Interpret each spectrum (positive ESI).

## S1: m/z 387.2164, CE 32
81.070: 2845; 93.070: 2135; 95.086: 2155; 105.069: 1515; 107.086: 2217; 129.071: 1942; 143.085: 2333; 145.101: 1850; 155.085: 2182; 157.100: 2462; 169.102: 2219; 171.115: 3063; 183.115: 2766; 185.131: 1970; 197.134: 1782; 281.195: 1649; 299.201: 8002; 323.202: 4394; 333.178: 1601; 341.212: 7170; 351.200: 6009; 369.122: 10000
Composition C23H31O5+; not identified further. The spectrum may be mixed. RT 10.2 min.

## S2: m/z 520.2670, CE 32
50.915: 127; 52.916: 180; 52.922: 78; 165.089: 196; 258.147: 129; 324.192: 95; 331.188: 68; 334.176: 267; 339.193: 959 = C20H28NaO3+; 346.177: 423 = C21H25NNaO2+; 349.201: 139; 357.203: 1503 = C20H30NaO4+; 360.192: 169; 372.212: 88; 373.197: 152; 436.287: 173; 458.266: 4160 = C28H37NNaO3+ loss of CH2O3; 459.271: 110; 476.277: 6006 = C28H39NNaO4+ loss of CO2; 477.283: 175; 502.255: 228; 520.267: 10000 = C29H39NNaO6+ (precursor)
C29H39NNaO6+; most likely C29H39NO6 as [M+Na]+. No structure assigned. (p = 0.85). RT 10.1 min.

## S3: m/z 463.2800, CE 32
71.086: 416 = C5H11+; 84.044: 373 = C4H6NO+; 84.081: 434 = C5H10N+; 99.080: 445 = C6H11O+; 101.071: 266 = C4H9N2O+; 130.050: 505 = C5H8NO3+; 140.071: 271 = C7H10NO2+; 143.085: 409 = C11H11+; 157.101: 370 = C12H13+; 185.096: 850 = C13H13O+; 201.127: 312 = C14H17O+; 203.106: 492 = C13H15O2+; 206.080: 353 = C11H12NO3+; 220.094: 346; 237.123: 362 = C12H17N2O3+; 299.200: 424 = C20H27O2+; 334.238: 1117 = C20H32NO3+; 357.203: 755 = C17H29N2O6+; 418.257: 278; 445.217: 3809; 446.259: 476; 463.281: 10000 = C25H39N2O6+ (precursor)
Best ion formula, uncertain: C25H39N2O6+. This ion alone may not settle the call. (p = 0.82) The spectrum may be mixed. RT 10.1 min.

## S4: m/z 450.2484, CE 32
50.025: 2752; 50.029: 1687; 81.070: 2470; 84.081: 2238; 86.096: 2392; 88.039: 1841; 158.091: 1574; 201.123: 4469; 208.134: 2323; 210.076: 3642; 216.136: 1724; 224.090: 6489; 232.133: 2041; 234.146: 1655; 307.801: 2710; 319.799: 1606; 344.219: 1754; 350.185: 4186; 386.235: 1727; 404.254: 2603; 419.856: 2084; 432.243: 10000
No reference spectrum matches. No formula scored well. By mass alone: 86.096 C5H12N+, 84.081 C5H10N+, 81.070 C6H9+. Possible markers: 86.096 (leucine or isoleucine immonium), 84.081 (lysine or pipecolate immonium). RT 10.2 min.

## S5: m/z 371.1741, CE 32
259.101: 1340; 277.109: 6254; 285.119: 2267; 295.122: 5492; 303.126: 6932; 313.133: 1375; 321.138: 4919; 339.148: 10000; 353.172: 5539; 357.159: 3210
Likely metal adduct ion. (p = 0.54) The spectrum may be mixed. RT 10.1 min.

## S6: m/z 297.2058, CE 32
55.018: 2004 = C3H3O+; 55.055: 1335 = C4H7+; 79.054: 378; 81.070: 575 = C6H9+; 93.070: 372; 95.085: 521 = C7H11+; 97.101: 1183 = C7H13+; 105.070: 507 = C8H9+; 107.085: 401 = C8H11+; 123.080: 1442 = C8H11O+; 125.096: 10000 = C8H13O+; 131.085: 464 = C10H11+; 155.109: 592; 185.096: 403; 199.113: 555; 247.169: 1163 = C16H23O2+ loss of CH6O2; 265.018: 627; 265.183: 932; 266.997: 514; 279.175: 900; 281.051: 1228; 283.030: 2102
C17H29O4+; most likely C17H28O4 as [M+H]+. No structure assigned. (p = 0.82). RT 10.1 min.

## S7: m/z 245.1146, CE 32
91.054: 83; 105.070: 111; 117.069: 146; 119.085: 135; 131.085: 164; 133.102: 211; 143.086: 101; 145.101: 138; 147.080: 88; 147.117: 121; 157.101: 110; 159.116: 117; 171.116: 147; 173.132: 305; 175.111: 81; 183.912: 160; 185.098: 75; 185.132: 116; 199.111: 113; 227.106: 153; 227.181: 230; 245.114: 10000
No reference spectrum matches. No formula scored well. By mass alone: 173.132 C13H17+, 159.116 C12H15+, 147.117 C11H15+, 145.101 C11H13+, 133.102 C10H13+, 131.085 C10H11+, 119.085 C9H11+, 117.069 C9H9+, 105.070 C8H9+, 91.054 C7H7+. Possible markers: 91.054 (benzyl or tropylium). RT 10.2 min.

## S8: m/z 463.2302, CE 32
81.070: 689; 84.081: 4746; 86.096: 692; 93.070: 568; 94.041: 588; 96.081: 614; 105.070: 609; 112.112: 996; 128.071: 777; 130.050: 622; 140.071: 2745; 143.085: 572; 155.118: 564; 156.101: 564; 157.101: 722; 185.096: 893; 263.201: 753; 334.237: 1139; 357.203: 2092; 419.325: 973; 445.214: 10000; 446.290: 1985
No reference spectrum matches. No formula scored well. By mass alone: 157.101 C12H13+, 155.118 C8H15N2O+, 143.085 C11H11+, 140.071 C7H10NO2+, 130.050 C5H8NO3+, 128.071 C6H10NO2+, 112.112 C7H14N+, 105.070 C8H9+, 96.081 C6H10N+, 93.070 C7H9+, 86.096 C5H12N+, 84.081 C5H10N+, 81.070 C6H9+. Possible markers: 84.081 (lysine or pipecolate immonium). The spectrum may be mixed. RT 10.1 min.

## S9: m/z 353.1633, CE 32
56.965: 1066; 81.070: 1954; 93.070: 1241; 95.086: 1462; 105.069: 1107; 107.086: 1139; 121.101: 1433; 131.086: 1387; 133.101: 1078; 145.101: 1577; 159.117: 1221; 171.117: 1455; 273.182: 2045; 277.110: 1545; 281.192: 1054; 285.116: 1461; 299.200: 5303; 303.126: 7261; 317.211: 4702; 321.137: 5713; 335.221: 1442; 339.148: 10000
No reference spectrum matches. Candidate ion formulas, none certain: C15H29O7S+, score 0.37. Neutral losses: CH4O to 321.137. By mass alone: 171.117 C13H15+, 159.117 C12H15+, 145.101 C11H13+, 133.101 C10H13+, 131.086 C10H11+, 121.101 C9H13+, 107.086 C8H11+, 105.069 C8H9+, 95.086 C7H11+, 93.070 C7H9+, 81.070 C6H9+. The spectrum may be mixed. RT 10.1 min.

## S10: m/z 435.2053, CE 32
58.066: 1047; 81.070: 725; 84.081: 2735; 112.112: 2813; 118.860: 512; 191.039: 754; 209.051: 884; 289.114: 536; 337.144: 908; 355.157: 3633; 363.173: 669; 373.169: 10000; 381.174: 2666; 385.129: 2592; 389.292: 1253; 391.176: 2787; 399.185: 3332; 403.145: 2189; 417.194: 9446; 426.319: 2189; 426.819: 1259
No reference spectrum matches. No formula scored well. Neutral losses: 2 H2O to 399.185, 3 H2O to 381.174. By mass alone: 112.112 C7H14N+, 84.081 C5H10N+, 81.070 C6H9+, 58.066 C3H8N+. Possible markers: 84.081 (lysine or pipecolate immonium). RT 10.1 min.

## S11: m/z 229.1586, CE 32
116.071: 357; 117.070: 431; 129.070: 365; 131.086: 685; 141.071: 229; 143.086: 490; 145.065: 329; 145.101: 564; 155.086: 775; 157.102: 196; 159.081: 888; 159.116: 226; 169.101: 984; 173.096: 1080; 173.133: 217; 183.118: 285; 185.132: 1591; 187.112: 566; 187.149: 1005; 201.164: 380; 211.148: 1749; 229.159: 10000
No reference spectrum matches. No formula scored well. Neutral losses: H2O to 211.148, C2H2O to 187.149, C3H6 to 187.112, C4H8 to 173.096. By mass alone: 173.133 C13H17+, 169.101 C13H13+, 157.102 C12H13+, 155.086 C12H11+, 145.101 C11H13+, 143.086 C11H11+, 141.071 C11H9+, 131.086 C10H11+, 129.070 C10H9+, 117.070 C9H9+. RT 10.1 min.

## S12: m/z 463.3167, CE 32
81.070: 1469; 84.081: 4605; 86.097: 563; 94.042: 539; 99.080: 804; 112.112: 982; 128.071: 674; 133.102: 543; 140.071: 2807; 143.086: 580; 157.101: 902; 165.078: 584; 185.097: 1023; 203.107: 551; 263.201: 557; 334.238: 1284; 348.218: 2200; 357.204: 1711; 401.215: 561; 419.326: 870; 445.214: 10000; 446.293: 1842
Best ion formula, uncertain: C26H43N2O5+. The spectrum may be mixed. RT 10.1 min.

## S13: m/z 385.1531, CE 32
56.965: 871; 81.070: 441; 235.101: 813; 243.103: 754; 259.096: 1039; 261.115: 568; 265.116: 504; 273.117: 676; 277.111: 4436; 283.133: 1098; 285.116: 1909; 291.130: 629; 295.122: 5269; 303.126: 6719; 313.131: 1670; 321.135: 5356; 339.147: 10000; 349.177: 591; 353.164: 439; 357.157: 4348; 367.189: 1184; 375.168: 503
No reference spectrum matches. Candidate ion formulas, none certain: C17H26N2O6P+, score 0.10. Neutral losses: CO to 357.157. RT 10.1 min.

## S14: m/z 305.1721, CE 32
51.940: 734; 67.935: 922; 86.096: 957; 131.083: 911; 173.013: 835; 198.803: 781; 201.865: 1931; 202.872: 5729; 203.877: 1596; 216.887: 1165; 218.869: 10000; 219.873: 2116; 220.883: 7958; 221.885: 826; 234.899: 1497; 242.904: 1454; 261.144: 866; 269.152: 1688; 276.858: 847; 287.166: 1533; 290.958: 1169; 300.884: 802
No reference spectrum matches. No formula scored well. Neutral losses: 2 H2O to 269.152. By mass alone: 86.096 C5H12N+. RT 10.1 min.

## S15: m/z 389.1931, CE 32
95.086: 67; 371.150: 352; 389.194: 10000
Best ion formula, uncertain: C20H30NaO6+. This scan alone may not settle the call. RT 10.1 min.

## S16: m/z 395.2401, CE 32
63.100: 131; 73.730: 145; 79.137: 130; 96.328: 160; 377.231: 1222 = C20H34NaO5+ loss of H2O; 395.243: 10000 = C20H36NaO6+ (precursor)
Composition C20H36NaO6+; not identified further. This scan alone may not settle the call. (p = 0.95). RT 10.1 min.

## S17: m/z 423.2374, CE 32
81.070: 1368 = C6H9+; 95.085: 1380 = C7H11+; 99.080: 1032 = C6H11O+; 131.085: 1166 = C10H11+; 143.086: 1218 = C11H11+; 169.101: 1169 = C13H13+; 171.117: 985 = C13H15+; 183.083: 1037; 196.096: 2208; 197.097: 2406 = C14H13O+; 231.137: 894; 299.205: 2827; 317.210: 1306 = C20H29O3+; 323.203: 4060; 341.211: 10000 = C22H29O3+ loss of CH6O4; 351.194: 1135; 359.221: 6010; 369.206: 1481 = C23H29O4+ loss of 3 H2O; 377.253: 2248; 387.218: 2034 = C23H31O5+ loss of 2 H2O; 391.178: 1941; 405.247: 2286
C23H35O7+; most likely C23H34O7 as [M+H]+. No structure assigned. (p = 0.75). RT 10.2 min.

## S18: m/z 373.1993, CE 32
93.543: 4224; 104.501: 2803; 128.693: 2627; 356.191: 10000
Composition C20H30NaO5+; not identified further. This scan alone may not settle the call. Much of the strong signal is not assigned to this ion. RT 10.2 min.

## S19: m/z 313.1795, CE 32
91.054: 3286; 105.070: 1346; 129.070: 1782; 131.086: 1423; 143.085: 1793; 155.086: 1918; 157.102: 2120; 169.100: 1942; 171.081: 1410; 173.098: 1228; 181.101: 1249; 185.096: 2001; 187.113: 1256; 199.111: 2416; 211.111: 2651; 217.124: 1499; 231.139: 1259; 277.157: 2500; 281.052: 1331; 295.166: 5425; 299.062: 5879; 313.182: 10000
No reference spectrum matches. No formula scored well. By mass alone: 155.086 C12H11+, 143.085 C11H11+, 129.070 C10H9+, 105.070 C8H9+, 91.054 C7H7+. Possible markers: 91.054 (benzyl or tropylium). RT 10.2 min.

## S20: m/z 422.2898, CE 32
71.086: 122 = C5H11+; 86.060: 125 = C4H8NO+; 87.044: 87 = C4H7O2+; 99.080: 118 = C6H11O+; 105.070: 71 = C8H9+; 145.101: 59 = C11H13+; 159.117: 113 = C12H15+; 169.101: 136 = C13H13+; 180.102: 58 = C10H14NO2+; 187.113: 171; 194.118: 136 = C11H16NO2+; 195.126: 111 = C11H17NO2+•; 205.121: 80; 222.150: 106 = C13H20NO2+; 272.167: 71; 283.207: 55; 301.216: 78 = C20H29O2+; 308.186: 122 = C17H26NO4+; 318.243: 70 = C20H32NO2+; 336.256: 249; 404.289: 205; 422.290: 10000 = C24H40NO5+ (precursor)
Best ion formula, uncertain: C24H40NO5+. This scan alone may not settle the call. (p = 0.85). RT 10.1 min.

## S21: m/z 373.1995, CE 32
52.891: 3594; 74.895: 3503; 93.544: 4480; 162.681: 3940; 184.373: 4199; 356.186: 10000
Composition C20H30NaO5+; not identified further. This scan alone may not settle the call. Much of the strong signal is not assigned to this ion. RT 10.1 min.

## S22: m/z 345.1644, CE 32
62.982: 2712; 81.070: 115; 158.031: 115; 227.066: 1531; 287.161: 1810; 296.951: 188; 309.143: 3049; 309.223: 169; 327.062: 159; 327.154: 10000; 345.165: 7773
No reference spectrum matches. No formula scored well. Neutral losses: H2O to 327.154, 2 H2O to 309.143. RT 10.1 min.

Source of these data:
Organism or sample type: Homo sapiens
Acquired on: Thermo Q Exactive HF-X Orbitrap
Study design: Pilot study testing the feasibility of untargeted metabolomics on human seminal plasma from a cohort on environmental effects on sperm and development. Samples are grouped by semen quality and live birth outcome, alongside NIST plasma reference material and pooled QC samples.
Clinical group: normal semen quality
Material: seminal plasma
Birth outcome: Live birth
Run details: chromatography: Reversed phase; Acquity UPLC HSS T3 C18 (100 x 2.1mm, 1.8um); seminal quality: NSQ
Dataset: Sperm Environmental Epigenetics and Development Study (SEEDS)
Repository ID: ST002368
